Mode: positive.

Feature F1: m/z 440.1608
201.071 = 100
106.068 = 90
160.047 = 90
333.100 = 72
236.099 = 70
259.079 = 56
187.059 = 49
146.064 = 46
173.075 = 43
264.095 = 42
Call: Unassigned. Retention 191 s.

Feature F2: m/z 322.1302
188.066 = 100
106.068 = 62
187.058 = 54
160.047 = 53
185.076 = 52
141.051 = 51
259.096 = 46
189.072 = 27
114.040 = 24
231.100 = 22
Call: Best ion formula, uncertain: C14H22ClN3NaO2+. This ion alone may not settle the call. Much of the strong signal is not assigned to this ion. Retention 170 s.

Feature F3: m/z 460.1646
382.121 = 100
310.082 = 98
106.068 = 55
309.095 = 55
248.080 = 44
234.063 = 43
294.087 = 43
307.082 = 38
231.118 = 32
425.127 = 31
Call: Neutral losses: H2O + NH3 to 425.127, C6H6 to 382.121. Retention 165 s.

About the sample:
Sample origin: Homo sapiens
Instrument: maXis
Preparation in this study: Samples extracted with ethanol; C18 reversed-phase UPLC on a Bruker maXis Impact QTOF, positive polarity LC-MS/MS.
Method: C18 RP-UPLC maXis Impact positive mode
Clinical group: healthy late preterm infant
Material: feces
